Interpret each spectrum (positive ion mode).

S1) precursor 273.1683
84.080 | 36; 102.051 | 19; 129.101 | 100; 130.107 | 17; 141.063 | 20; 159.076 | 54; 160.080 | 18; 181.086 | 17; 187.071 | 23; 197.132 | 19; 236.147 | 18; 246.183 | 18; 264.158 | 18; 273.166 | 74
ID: Low-mass fragments fit 84.080 C5H10N+. No formula scored well. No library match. Retention 3.6 min.

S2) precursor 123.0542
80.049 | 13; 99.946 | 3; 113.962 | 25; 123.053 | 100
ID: Likely formula C6H6N2O ([M+H]+, ion C6H7N2O+). Retention 3.6 min.

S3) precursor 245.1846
85.032 | 9; 86.095 | 100 "C5H12N+"; 101.949 | 5; 111.927 | 7; 115.038 | 4 "C5H7O3+"; 132.098 | 7; 160.989 | 6; 184.183 | 9; 199.177 | 7; 202.155 | 5; 221.047 | 5; 223.098 | 5; 232.126 | 4; 245.184 | 59 "C12H25N2O3+ (precursor)"
ID: Likely formula C12H24N2O3 ([M+H]+, ion C12H25N2O3+). Estimated probability 0.90. Retention 3.7 min.
Chance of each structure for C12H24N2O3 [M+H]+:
Leucylleucine, CC(C)CC(N)C(=O)NC(CC(C)C)C(=O)O 0.25
H-Leu-Ile-OH, CCC(C)C(NC(=O)C(N)CC(C)C)C(=O)O 0.10
H-Ile-Leu-OH, CCC(C)C(N)C(=O)NC(CC(C)C)C(=O)O 0.06
Isoleucylisoleucine, CCC(C)C(N)C(=O)NC(C(=O)O)C(C)CC 0.04
other 0.55

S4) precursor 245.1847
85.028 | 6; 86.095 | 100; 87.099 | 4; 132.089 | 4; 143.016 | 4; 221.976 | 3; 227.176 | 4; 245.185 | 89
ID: Composition C12H25N2O3+; not identified further. This scan alone may not settle the call. Much of the strong signal is not assigned to this ion. Retention 3.7 min.

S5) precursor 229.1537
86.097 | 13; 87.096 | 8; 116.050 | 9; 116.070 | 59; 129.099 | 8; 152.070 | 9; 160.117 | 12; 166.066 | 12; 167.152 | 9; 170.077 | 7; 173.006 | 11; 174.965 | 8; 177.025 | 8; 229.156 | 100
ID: Low-mass fragments fit 116.070 C5H10NO2+, 86.097 C5H12N+. No formula scored well. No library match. Retention 3.3 min.

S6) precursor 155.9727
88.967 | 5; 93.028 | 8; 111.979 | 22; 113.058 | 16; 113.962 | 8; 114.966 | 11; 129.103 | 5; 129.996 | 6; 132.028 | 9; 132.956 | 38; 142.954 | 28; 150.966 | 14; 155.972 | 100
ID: Reads as inorganic or metal-containing ion. Estimated probability 0.80. Retention 3.8 min.

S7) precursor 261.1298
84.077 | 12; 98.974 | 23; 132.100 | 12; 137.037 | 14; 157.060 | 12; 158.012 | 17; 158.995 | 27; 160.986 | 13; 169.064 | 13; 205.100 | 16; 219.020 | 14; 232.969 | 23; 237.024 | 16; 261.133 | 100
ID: No formula scored well. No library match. Retention 3.5 min.

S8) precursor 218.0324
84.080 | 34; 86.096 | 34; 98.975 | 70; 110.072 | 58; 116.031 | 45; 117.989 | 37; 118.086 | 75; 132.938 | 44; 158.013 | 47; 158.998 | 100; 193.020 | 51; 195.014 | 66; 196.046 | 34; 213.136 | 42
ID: No formula scored well. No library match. Retention 3.5 min.

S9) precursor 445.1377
84.081 | 28; 86.097 | 44 "C5H12N+"; 101.069 | 17; 129.101 | 63 "C6H13N2O+"; 162.022 | 67; 170.025 | 40 "C7H8NO2S+"; 187.145 | 40; 213.069 | 38; 213.154 | 23; 215.139 | 21 "C10H19N2O3+"; 299.069 | 17 "C12H15N2O5S+"; 316.098 | 48; 370.109 | 30 "C14H18N4O8+•"; 445.137 | 100 "C17H25N4O8S+ (precursor)"
ID: Likely formula C17H24N4O8S ([M+H]+, ion C17H25N4O8S+). This scan alone may not settle the call. Estimated probability 0.91. Retention 3.5 min.
Chance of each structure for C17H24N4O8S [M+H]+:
NC(CCC(=O)NC(CSCCCN1C(=O)C=CC1=O)C(=O)NCC(=O)O)C(=O)O (in silico) 0.14
CC1=CC(=O)N(CCSCC(NC(=O)CCC(N)C(=O)O)C(=O)NCC(=O)O)C1=O (in silico) 0.03
other 0.83

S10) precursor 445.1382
84.043 | 25; 84.080 | 26 "C5H10N+"; 86.095 | 80 "C5H12N+"; 102.054 | 27 "C4H8NO2+"; 129.101 | 100 "C6H13N2O+"; 162.021 | 37 "C5H8NO3S+"; 187.142 | 94 "C9H19N2O2+"; 188.143 | 23; 213.068 | 33; 213.146 | 53 "C12H21O3+"; 215.138 | 47 "C10H19N2O3+"; 240.134 | 28; 316.094 | 67 "C12H18N3O5S+"; 445.137 | 67 "C17H25N4O8S+ (precursor)"
ID: Likely formula C17H24N4O8S ([M+H]+, ion C17H25N4O8S+). This scan alone may not settle the call. Estimated probability 0.86. Retention 3.6 min.
Chance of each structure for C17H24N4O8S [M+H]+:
NC(CCC(=O)NC(CSCCCN1C(=O)C=CC1=O)C(=O)NCC(=O)O)C(=O)O (in silico) 0.12
other 0.88

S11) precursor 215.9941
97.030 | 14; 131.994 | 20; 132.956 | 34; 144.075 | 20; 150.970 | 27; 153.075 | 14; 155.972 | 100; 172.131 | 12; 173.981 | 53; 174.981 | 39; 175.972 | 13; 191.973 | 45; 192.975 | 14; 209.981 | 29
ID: Reads as inorganic or metal-containing ion. Estimated probability 0.65. Retention 3.3 min.

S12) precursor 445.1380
84.044 | 28 "C4H6NO+"; 84.079 | 33; 86.094 | 40; 102.054 | 23 "C4H8NO2+"; 129.100 | 40; 138.055 | 21 "C7H8NO2+"; 162.020 | 81; 168.045 | 21; 187.143 | 37 "C9H19N2O2+"; 213.067 | 57 "C9H13N2O2S+"; 213.145 | 33; 316.095 | 72 "C12H18N3O5S+"; 443.241 | 22; 445.135 | 100 "C17H25N4O8S+ (precursor)"
ID: Likely formula C17H24N4O8S ([M+H]+, ion C17H25N4O8S+). Likely class: Carboxylic acids and derivatives. This scan alone may not settle the call. Estimated probability 0.88. Retention 3.5 min.
Chance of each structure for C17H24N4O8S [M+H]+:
NC(CCC(=O)NC(CSCCCN1C(=O)C=CC1=O)C(=O)NCC(=O)O)C(=O)O (in silico) 0.12
other 0.88

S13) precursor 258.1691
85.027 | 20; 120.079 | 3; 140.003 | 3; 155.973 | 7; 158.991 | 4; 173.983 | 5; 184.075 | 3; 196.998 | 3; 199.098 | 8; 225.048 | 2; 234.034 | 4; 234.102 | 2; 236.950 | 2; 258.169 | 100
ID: Tentative composition C13H24NO4+. Retention 3.8 min.

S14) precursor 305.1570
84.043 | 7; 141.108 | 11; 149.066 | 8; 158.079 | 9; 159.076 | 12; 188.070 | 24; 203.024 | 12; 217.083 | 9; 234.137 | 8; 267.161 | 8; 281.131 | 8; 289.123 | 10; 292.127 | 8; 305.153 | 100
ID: Low-mass fragments fit 84.043 C4H6NO+. No formula scored well. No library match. Retention 3.5 min.

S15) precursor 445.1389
84.079 | 14; 86.094 | 24; 102.055 | 21 "C4H8NO2+"; 129.101 | 23 "C6H13N2O+"; 162.021 | 48 "C5H8NO3S+"; 187.144 | 35 "C9H19N2O2+"; 213.070 | 51 "C5H13N2O7+"; 213.147 | 39 "C12H21O3+"; 215.139 | 16 "C13H17N3+•"; 316.096 | 81; 317.098 | 22; 340.195 | 14; 370.107 | 38; 445.138 | 100 "C17H25N4O8S+ (precursor)"
ID: Likely formula C17H24N4O8S ([M+H]+, ion C17H25N4O8S+). Likely class: Carboxylic acids and derivatives. This scan alone may not settle the call. Estimated probability 0.89. Retention 3.5 min.
Chance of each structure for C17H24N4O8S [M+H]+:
NC(CCC(=O)NC(CSCCCN1C(=O)C=CC1=O)C(=O)NCC(=O)O)C(=O)O (in silico) 0.12
other 0.88

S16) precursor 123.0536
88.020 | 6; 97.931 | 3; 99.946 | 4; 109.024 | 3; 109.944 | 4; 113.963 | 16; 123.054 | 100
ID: Reads as inorganic or metal-containing ion. Estimated probability 0.80. Retention 3.6 min.

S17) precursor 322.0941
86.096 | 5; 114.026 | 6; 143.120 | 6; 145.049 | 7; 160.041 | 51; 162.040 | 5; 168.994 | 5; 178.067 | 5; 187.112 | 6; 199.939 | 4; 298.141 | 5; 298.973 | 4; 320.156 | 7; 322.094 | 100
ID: Mass differences fit C6H10O5 to 160.041. Low-mass fragments fit 86.096 C5H12N+. No formula scored well. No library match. Retention 3.7 min.

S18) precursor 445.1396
138.054 | 37 "C7H8NO2+"; 144.013 | 26 "CH6NO7+"; 159.073 | 26; 162.023 | 29 "C8H6N2S+•"; 170.027 | 49; 171.029 | 16; 299.076 | 17; 316.092 | 35 "C15H14N3O5+"; 370.085 | 20; 388.725 | 15; 392.668 | 18; 395.944 | 15; 428.123 | 18; 445.139 | 100 "C17H25N4O8S+ (precursor)"
ID: Likely formula C17H24N4O8S ([M+H]+, ion C17H25N4O8S+). This scan alone may not settle the call. Estimated probability 0.73. Retention 3.3 min.
Chance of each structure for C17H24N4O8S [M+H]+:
NC(CCC(=O)NC(CSCCCN1C(=O)C=CC1=O)C(=O)NCC(=O)O)C(=O)O (in silico) 0.11
other 0.89

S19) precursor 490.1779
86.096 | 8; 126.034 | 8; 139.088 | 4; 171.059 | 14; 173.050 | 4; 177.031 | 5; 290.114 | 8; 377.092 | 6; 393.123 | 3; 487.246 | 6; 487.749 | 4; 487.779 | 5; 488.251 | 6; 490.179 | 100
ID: Low-mass fragments fit 86.096 C5H12N+. No formula scored well. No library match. Retention 3.5 min.

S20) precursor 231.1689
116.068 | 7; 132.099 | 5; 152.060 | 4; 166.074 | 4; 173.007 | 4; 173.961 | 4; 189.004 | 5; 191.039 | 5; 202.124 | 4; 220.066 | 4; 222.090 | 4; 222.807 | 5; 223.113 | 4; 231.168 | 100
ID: Composition C11H23N2O3+; not identified further. This scan alone may not settle the call. Retention 3.3 min.

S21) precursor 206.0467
86.004 | 26; 132.010 | 96 "C4H6NO2S+ (C3H6O2 lost)"; 133.012 | 12; 136.074 | 4; 158.995 | 4; 159.092 | 4; 160.042 | 60 "C6H10NO2S+ (CH2O2 lost)"; 161.037 | 6; 165.017 | 7; 183.022 | 5; 188.078 | 8; 189.070 | 5; 194.044 | 4; 206.048 | 100 "C7H12NO4S+ (precursor)"
ID: Likely formula C7H11NO4S ([M+H]+, ion C7H12NO4S+). Estimated probability 0.90. Retention 3.5 min.
Chance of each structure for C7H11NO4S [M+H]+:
2-ethoxycarbonyl-1,3-thiazolidine-4-carboxylic acid, CCOC(=O)C1NC(C(=O)O)CS1 0.18
CC(C(=O)O)C1NC(C(=O)O)CS1 (in silico) 0.09
other 0.73

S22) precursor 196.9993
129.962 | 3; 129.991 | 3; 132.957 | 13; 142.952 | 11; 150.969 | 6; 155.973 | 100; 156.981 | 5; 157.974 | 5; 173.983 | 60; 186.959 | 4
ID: Reads as inorganic or metal-containing ion. Estimated probability 0.80. Retention 3.4 min.

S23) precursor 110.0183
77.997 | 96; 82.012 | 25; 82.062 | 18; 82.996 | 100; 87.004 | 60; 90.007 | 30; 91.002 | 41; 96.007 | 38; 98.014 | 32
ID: Probably not a sample metabolite as such: magnesium adduct ion, MgC2H7O2Na+. This scan alone may not settle the call. Estimated probability 0.78. Retention 3.6 min.

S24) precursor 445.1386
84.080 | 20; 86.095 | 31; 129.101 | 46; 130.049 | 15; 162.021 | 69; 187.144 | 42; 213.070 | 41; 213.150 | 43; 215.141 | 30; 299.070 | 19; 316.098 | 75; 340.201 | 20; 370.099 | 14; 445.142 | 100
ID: Low-mass fragments fit 130.049 C5H8NO3+, 84.080 C5H10N+. No formula scored well. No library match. Retention 3.5 min.

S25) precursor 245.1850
86.095 | 100 "C5H12N+"; 87.098 | 7; 98.975 | 4; 132.100 | 5; 132.869 | 4; 132.956 | 5; 140.002 | 4; 149.062 | 4; 156.977 | 4; 187.093 | 5; 198.128 | 4; 199.178 | 5 "C11H23N2O+ (CH2O2 lost)"; 225.029 | 4; 245.184 | 97 "C12H25N2O3+ (precursor)"
ID: Likely formula C12H24N2O3 ([M+H]+, ion C12H25N2O3+). This scan alone may not settle the call. Estimated probability 0.89. Retention 3.7 min.

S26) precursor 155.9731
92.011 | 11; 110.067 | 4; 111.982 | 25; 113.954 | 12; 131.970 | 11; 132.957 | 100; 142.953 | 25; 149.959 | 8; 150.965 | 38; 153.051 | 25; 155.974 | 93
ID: Reads as inorganic or metal-containing ion. Estimated probability 0.80. Retention 3.6 min.

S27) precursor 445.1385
129.100 | 22; 136.061 | 10 "C4H10NO4+"; 138.055 | 11; 144.010 | 21; 162.020 | 33; 170.027 | 43; 179.080 | 10 "C9H11N2O2+"; 196.041 | 10 "C9H10NO2S+"; 213.067 | 66; 299.071 | 17; 316.097 | 59; 370.100 | 19; 443.220 | 15; 445.137 | 100 "C17H25N4O8S+ (precursor)"
ID: Likely formula C17H24N4O8S ([M+H]+, ion C17H25N4O8S+). Likely class: Carboxylic acids and derivatives. This scan alone may not settle the call. Estimated probability 0.91. Retention 3.5 min.
Chance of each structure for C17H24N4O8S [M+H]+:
NC(CCC(=O)NC(CSCCCN1C(=O)C=CC1=O)C(=O)NCC(=O)O)C(=O)O (in silico) 0.14
CC1=CC(=O)N(CCSCC(NC(=O)CCC(N)C(=O)O)C(=O)NCC(=O)O)C1=O (in silico) 0.03
other 0.83

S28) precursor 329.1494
86.093 | 8; 98.060 | 6 "C5H8NO+"; 116.069 | 6; 120.080 | 8 "C8H10N+"; 129.099 | 6; 136.075 | 100 "C8H10NO+"; 137.076 | 14; 197.127 | 10 "C10H17N2O2+"; 209.241 | 6; 211.142 | 7; 215.137 | 25; 229.152 | 18; 312.125 | 5; 329.149 | 94 "C18H21N2O4+ (precursor)"
ID: Likely formula C18H20N2O4 ([M+H]+, ion C18H21N2O4+). Estimated probability 0.90. Retention 3.8 min.

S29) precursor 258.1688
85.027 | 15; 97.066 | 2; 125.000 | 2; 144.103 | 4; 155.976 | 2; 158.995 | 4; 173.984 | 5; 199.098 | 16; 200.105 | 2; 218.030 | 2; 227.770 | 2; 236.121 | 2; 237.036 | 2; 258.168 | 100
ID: Composition C13H24NO4+; not identified further. This scan alone may not settle the call. Retention 3.8 min.

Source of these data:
Sample origin: Mus musculus
Mass spectrometer: maXis
Preparation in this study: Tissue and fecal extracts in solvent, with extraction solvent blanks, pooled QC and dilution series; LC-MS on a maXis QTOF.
Study: CalTech murine model autism study
Keywords: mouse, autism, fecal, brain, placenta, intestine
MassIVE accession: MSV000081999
